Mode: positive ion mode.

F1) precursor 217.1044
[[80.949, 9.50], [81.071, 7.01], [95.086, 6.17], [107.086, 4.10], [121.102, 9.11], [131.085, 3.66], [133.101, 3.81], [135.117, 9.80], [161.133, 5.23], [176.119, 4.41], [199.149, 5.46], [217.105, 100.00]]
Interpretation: Reads as inorganic or metal-containing ion. This scan alone may not settle the call. Confidence 0.78. Retention time: 7.8 min.

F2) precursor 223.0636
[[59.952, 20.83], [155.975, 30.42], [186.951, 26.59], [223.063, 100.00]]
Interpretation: Reads as inorganic or metal-containing ion. This scan alone may not settle the call. Confidence 0.78. Retention time: 7.5 min.

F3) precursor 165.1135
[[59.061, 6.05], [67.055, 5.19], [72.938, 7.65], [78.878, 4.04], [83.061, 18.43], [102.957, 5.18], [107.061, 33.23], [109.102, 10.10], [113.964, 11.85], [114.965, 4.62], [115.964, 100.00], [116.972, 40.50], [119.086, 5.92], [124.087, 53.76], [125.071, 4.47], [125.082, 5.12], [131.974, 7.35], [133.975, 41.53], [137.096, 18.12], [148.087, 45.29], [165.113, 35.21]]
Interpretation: Ion formula probably C8H13N4+. Retention time: 7.9 min.

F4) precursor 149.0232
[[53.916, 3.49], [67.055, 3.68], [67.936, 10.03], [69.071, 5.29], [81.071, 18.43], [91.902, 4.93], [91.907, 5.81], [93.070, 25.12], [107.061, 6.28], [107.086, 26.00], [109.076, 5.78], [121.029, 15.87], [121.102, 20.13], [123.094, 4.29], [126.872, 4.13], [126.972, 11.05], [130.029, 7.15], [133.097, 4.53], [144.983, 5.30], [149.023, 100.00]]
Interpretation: The ion is C8H5O3+. This scan alone may not settle the call. Retention time: 7.8 min.

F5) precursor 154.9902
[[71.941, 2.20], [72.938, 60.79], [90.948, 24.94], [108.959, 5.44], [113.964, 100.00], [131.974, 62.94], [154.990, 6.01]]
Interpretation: Reads as inorganic or metal-containing ion. Confidence 0.80. Retention time: 7.4 min.

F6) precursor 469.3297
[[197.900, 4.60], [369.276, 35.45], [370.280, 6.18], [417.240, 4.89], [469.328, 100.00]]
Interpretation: Ion formula probably C28H46NaO4+. This scan alone may not settle the call. Confidence 0.77. Retention time: 7.5 min.
Peaks: m/z 369.276 C23H38NaO2+ | m/z 469.328 precursor

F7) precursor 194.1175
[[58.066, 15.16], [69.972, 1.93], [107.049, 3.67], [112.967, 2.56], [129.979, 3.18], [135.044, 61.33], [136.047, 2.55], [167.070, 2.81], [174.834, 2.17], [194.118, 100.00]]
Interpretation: Tentatively (4-carboxyphenyl)methyl-trimethylazanium, C[N+](C)(C)Cc1ccc(C(=O)O)cc1 (C11H16NO2, [M]+). Confidence 0.57. Retention time: 7.9 min.
Candidates for C11H16NO2 [M]+, with the chance of each: 0.57 (4-carboxyphenyl)methyl-trimethylazanium, C[N+](C)(C)Cc1ccc(C(=O)O)cc1 | 0.06 (3-carboxyphenyl)methyl-trimethylazanium, C[N+](C)(C)Cc1cccc(C(=O)O)c1 | 0.37 not listed
Peaks: m/z 58.066 C3H8N+ | m/z 107.049 C7H7O+ (loss of C4H9NO) | m/z 135.044 C8H7O2+ (loss of C3H9N) | m/z 194.118 precursor

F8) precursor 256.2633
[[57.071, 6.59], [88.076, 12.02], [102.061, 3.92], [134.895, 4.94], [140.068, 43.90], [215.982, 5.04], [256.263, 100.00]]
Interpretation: The ion is C16H34NO+. This scan alone may not settle the call. Retention time: 7.6 min.

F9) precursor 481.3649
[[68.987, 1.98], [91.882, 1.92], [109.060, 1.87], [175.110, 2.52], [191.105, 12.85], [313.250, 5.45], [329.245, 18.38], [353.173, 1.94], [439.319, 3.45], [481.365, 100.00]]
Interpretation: Ion formula probably C30H50NaO3+. Confidence 0.71. Retention time: 7.7 min.
Peaks: m/z 175.110 C10H16NaO+ | m/z 191.105 C10H16NaO2+ | m/z 313.250 C20H34NaO+ | m/z 329.245 C20H34NaO2+ | m/z 439.319 C27H44NaO3+ (loss of C3H6) | m/z 481.365 precursor

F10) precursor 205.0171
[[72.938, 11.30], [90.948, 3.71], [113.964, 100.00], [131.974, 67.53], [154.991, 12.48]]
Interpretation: Reads as inorganic or metal-containing ion. Confidence 0.80. Retention time: 7.5 min.

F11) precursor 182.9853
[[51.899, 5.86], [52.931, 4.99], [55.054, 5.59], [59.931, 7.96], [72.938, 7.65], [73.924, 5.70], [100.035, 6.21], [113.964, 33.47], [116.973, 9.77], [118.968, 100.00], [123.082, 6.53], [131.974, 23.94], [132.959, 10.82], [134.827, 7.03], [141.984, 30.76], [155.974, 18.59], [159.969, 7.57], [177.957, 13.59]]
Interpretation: Reads as inorganic or metal-containing ion. Confidence 0.80. Retention time: 7.4 min.

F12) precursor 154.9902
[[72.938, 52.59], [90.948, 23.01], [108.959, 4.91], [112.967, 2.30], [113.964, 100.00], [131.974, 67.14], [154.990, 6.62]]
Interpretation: Reads as inorganic or metal-containing ion. Confidence 0.80. Retention time: 8.0 min.

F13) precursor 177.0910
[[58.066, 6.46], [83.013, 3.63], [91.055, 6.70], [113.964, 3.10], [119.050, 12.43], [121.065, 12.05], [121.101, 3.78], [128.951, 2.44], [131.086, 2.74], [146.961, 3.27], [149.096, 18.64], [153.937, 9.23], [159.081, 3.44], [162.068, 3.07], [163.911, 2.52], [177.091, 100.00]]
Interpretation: C11H13O2+; most likely C11H12O2 as [M+H]+. No structure assigned. Confidence 0.70. Retention time: 7.9 min.
Peaks: m/z 83.013 C4H3O2+ (loss of C7H10) | m/z 91.055 C7H7+ (loss of C4H6O2) | m/z 119.050 C8H7O+ (loss of C3H6O) | m/z 121.065 C8H9O+ (loss of C3H4O) | m/z 121.101 C9H13+ (loss of C2O2) | m/z 131.086 C10H11+ (loss of CH2O2) | m/z 149.096 C10H13O+ (loss of CO) | m/z 159.081 C11H11O+ (loss of H2O) | m/z 162.068 C10H10O2+• | m/z 177.091 precursor

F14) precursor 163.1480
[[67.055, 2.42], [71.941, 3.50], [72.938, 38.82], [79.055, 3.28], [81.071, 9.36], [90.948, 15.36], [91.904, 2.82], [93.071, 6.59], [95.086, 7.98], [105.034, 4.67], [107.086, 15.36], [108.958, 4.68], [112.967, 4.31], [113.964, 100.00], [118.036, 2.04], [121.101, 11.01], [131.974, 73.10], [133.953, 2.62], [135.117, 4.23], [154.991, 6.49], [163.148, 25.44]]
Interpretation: The ion is C12H19+. This scan alone may not settle the call. Much of the strong signal is not assigned to this ion. Retention time: 7.8 min.

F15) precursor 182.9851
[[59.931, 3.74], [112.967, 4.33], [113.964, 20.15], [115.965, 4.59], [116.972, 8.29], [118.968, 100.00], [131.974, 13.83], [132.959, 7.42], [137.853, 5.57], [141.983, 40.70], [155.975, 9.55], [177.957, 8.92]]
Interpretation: Reads as inorganic or metal-containing ion. Confidence 0.80. Retention time: 8.0 min.

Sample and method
Organism: Rattus norvegicus
Mass spectrometer: Q Exactive
Sleep: sleep deprivation
Latitude and longitude as deposited: 42.06 N, 87.67 W
Treatment: control diet
Extract: methanol-water methanol-water (1:1)
Strain: Sprague Dawley
Material: feces
Time: time point 4
Method: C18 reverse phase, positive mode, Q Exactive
Title: ONR Primary - Stool and Plasma
Keywords: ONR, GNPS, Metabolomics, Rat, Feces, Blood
